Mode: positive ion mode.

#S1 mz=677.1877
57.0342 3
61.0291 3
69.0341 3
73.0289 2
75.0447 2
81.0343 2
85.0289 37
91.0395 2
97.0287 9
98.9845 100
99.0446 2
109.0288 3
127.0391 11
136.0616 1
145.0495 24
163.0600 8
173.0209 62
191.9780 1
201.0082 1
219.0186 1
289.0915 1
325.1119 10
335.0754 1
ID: Low-mass fragments fit 97.0287 C5H5O2+, 85.0289 C4H5O2+. Ranked ion formulas (unconfirmed): C26H38NaO19+ 0.19. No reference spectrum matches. RT 33 s.

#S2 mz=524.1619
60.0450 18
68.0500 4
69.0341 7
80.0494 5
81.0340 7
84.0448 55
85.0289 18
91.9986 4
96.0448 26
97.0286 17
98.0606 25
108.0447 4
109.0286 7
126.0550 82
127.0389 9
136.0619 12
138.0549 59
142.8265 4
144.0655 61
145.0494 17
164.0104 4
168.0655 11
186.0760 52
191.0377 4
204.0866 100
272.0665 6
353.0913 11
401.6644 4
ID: Low-mass fragments fit 144.0655 C6H10NO3+, 109.0286 C6H5O2+, 98.0606 C5H8NO+, 97.0286 C5H5O2+, 96.0448 C5H6NO+, 85.0289 C4H5O2+, 84.0448 C4H6NO+, 60.0450 C2H6NO+. Formula: undetermined. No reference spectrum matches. RT 50 s.

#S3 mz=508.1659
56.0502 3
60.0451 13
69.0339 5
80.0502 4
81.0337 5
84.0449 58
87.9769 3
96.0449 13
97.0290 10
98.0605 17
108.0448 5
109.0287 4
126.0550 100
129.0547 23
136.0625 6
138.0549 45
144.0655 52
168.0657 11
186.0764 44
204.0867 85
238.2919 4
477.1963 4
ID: Tentative composition C20H30NO14+. RT 76 s.

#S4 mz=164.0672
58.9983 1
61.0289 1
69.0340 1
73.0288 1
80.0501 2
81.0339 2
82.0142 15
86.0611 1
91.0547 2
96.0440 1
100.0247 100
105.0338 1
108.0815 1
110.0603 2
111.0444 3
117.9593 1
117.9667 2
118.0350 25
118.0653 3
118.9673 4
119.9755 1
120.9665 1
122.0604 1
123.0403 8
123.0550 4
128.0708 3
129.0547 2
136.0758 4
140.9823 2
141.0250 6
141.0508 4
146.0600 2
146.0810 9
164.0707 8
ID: Probably not a sample metabolite as such: magnesium adduct ion, MgC6H10N3O+. RT 127 s.

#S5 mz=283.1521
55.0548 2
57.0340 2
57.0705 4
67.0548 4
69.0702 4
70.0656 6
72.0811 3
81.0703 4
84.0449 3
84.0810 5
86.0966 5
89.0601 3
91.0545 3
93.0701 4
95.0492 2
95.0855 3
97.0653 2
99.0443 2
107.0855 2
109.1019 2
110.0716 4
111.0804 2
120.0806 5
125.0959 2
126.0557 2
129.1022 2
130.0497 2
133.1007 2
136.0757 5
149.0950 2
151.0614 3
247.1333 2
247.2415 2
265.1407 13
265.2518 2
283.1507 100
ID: Neutral losses: 2 H2O to 247.1333. Low-mass fragments fit 120.0806 C8H10N+, 93.0701 C7H9+, 86.0966 C5H12N+, 84.0810 C5H10N+, 81.0703 C6H9+, 70.0656 C4H8N+, 69.0702 C5H9+, 57.0705 C4H9+. Formula: undetermined. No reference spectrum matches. RT 135 s.

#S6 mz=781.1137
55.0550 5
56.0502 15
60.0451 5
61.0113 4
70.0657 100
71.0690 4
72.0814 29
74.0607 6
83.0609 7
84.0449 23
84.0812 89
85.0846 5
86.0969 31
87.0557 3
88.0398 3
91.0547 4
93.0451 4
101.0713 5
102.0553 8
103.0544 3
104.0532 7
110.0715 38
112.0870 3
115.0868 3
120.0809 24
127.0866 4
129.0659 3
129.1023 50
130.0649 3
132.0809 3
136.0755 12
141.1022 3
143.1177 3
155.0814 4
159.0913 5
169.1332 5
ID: Low-mass fragments fit 120.0809 C8H10N+, 110.0715 C5H8N3+, 86.0969 C5H12N+, 84.0812 C5H10N+, 84.0449 C4H6NO+, 72.0814 C4H10N+, 70.0657 C4H8N+, 56.0502 C3H6N+. Formula: undetermined. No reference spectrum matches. RT 137 s.

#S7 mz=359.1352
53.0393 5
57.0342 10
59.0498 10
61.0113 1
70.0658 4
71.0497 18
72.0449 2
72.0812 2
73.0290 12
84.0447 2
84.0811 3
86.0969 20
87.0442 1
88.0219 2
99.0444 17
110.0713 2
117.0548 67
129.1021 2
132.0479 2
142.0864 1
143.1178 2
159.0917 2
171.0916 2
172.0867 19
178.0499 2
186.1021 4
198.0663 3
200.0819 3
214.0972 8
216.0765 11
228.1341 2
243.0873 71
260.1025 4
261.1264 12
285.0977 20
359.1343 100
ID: C17H19N4O5+; most likely C17H18N4O5 as [M+H]+. No structure assigned. RT 137 s.
Ranked candidates: CC(=O)C(O)C(O)Cn1c2nc(=O)[nH]c(=O)c-2nc2cc(C)c(C)cc21 as [M+H]+, p=16%; Cc1cc2nc3c(=O)[nH]c(=O)nc-3n(CC3OCC(O)C3O)c2cc1C as [M+H]+, p=15%; Riboflavin, Cc1cc2nc3c(=O)[nH]c(=O)nc-3n(CC(O)C(O)C(O)CO)c2cc1C as [M+H-H2O]+, p=5%; Cc1cc2nc3c(=O)[nH]c(=O)nc-3n(CC(O)C3COCO3)c2cc1C as [M+H]+, p=4%; none of these, p=60%

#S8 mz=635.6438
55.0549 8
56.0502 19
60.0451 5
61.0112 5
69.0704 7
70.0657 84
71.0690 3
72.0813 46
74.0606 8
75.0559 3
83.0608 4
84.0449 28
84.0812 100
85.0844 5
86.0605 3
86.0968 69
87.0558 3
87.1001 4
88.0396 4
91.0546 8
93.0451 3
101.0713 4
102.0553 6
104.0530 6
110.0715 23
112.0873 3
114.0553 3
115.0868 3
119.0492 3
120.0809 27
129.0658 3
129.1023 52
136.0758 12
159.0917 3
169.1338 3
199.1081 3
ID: Low-mass fragments fit 120.0809 C8H10N+, 110.0715 C5H8N3+, 86.0968 C5H12N+, 84.0812 C5H10N+, 84.0449 C4H6NO+, 72.0813 C4H10N+, 70.0657 C4H8N+, 56.0502 C3H6N+. Ranked ion formulas (unconfirmed): C41H83N2O2+ 0.40. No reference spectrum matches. RT 141 s.

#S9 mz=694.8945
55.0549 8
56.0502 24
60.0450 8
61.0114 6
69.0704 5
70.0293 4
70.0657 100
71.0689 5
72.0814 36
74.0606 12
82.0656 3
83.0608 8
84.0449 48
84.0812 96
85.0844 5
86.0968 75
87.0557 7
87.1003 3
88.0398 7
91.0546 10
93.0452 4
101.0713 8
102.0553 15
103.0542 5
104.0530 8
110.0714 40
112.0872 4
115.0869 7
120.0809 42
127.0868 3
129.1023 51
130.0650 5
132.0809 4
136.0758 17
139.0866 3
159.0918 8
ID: Low-mass fragments fit 120.0809 C8H10N+, 110.0714 C5H8N3+, 86.0968 C5H12N+, 84.0812 C5H10N+, 84.0449 C4H6NO+, 72.0814 C4H10N+, 70.0657 C4H8N+, 56.0502 C3H6N+. Formula: undetermined. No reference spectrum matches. RT 142 s.

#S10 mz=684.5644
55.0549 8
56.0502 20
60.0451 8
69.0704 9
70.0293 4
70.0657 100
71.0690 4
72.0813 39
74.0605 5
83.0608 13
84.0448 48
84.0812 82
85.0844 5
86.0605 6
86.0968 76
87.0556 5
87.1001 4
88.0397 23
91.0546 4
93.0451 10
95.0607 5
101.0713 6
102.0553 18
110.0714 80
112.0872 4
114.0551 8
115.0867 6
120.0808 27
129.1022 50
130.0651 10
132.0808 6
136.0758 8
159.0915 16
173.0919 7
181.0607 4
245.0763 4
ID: Low-mass fragments fit 120.0808 C8H10N+, 110.0714 C5H8N3+, 88.0397 C3H6NO2+, 86.0968 C5H12N+, 84.0812 C5H10N+, 84.0448 C4H6NO+, 72.0813 C4H10N+, 70.0657 C4H8N+. Ranked ion formulas (unconfirmed): C42H74N3O4+ 0.08. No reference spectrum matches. RT 143 s.

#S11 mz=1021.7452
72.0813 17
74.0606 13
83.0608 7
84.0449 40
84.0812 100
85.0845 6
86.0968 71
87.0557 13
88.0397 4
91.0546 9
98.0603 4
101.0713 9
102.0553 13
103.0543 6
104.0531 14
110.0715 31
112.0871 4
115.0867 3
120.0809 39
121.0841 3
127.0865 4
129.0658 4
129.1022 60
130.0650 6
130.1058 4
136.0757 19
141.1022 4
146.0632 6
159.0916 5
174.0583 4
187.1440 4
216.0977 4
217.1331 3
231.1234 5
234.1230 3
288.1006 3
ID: Low-mass fragments fit 120.0809 C8H10N+, 110.0715 C5H8N3+, 102.0553 C4H8NO2+, 87.0557 C3H7N2O+, 86.0968 C5H12N+, 84.0812 C5H10N+, 84.0449 C4H6NO+, 72.0813 C4H10N+. Formula: undetermined. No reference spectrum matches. RT 144 s.

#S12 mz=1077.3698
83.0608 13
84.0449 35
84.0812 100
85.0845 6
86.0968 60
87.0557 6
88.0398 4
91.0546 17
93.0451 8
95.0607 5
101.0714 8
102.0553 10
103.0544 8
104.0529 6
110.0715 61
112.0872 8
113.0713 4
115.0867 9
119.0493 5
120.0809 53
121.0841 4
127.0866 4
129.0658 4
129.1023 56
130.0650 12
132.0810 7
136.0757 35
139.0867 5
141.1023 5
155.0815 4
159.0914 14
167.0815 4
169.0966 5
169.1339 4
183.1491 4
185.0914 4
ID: Low-mass fragments fit 159.0914 C10H11N2+, 120.0809 C8H10N+, 110.0715 C5H8N3+, 91.0546 C7H7+, 86.0968 C5H12N+, 84.0812 C5H10N+, 84.0449 C4H6NO+, 83.0608 C4H7N2+. Formula: undetermined. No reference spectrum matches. RT 145 s.

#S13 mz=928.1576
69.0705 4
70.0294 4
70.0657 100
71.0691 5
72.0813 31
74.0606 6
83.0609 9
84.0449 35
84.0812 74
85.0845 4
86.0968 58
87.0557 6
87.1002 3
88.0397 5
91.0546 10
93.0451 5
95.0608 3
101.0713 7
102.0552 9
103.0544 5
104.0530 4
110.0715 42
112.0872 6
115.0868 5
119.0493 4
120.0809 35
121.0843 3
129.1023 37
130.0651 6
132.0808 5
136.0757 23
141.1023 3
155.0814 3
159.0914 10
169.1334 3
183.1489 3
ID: Low-mass fragments fit 120.0809 C8H10N+, 110.0715 C5H8N3+, 91.0546 C7H7+, 86.0968 C5H12N+, 84.0812 C5H10N+, 84.0449 C4H6NO+, 72.0813 C4H10N+, 70.0657 C4H8N+. Formula: undetermined. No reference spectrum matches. RT 146 s.

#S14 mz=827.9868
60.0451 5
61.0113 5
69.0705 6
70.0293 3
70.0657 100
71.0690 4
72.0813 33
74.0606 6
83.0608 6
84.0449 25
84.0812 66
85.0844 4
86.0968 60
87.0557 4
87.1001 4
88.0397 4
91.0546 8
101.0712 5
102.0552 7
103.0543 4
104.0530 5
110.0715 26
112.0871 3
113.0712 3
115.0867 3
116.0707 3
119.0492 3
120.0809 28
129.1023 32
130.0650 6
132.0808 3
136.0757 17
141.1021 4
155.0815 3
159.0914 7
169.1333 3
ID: Low-mass fragments fit 120.0809 C8H10N+, 110.0715 C5H8N3+, 91.0546 C7H7+, 86.0968 C5H12N+, 84.0812 C5H10N+, 84.0449 C4H6NO+, 72.0813 C4H10N+, 70.0657 C4H8N+. Formula: undetermined. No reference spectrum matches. RT 147 s.

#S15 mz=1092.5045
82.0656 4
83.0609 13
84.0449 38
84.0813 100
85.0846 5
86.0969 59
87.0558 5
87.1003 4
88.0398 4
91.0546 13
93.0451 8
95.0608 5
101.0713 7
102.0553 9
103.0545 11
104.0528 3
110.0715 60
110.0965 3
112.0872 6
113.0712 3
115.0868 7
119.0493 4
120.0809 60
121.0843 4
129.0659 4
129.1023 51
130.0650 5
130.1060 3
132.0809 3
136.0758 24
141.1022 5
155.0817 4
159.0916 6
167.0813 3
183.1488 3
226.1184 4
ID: Low-mass fragments fit 120.0809 C8H10N+, 110.0715 C5H8N3+, 103.0545 C8H7+, 91.0546 C7H7+, 86.0969 C5H12N+, 84.0813 C5H10N+, 84.0449 C4H6NO+, 83.0609 C4H7N2+. Formula: undetermined. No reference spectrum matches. RT 147 s.

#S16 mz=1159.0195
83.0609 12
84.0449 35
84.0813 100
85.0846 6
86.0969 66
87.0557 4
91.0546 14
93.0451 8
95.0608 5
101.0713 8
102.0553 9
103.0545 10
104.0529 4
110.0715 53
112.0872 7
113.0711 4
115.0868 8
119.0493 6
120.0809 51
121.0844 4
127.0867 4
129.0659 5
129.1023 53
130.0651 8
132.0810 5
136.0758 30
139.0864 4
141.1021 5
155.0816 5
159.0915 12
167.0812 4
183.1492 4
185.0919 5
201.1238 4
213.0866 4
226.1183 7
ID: Low-mass fragments fit 159.0915 C10H11N2+, 120.0809 C8H10N+, 110.0715 C5H8N3+, 91.0546 C7H7+, 86.0969 C5H12N+, 84.0813 C5H10N+, 84.0449 C4H6NO+, 83.0609 C4H7N2+. Formula: undetermined. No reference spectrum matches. RT 147 s.

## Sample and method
Species: Golden Syrian hamster
Mass spectrometer: Q Exactive Plus
Study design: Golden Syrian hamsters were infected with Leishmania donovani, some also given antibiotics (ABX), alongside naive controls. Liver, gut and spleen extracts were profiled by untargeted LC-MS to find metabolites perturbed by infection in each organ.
Treatment: no antibiotics
Method: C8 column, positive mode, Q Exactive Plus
Material: liver
Health: uninfected
Project: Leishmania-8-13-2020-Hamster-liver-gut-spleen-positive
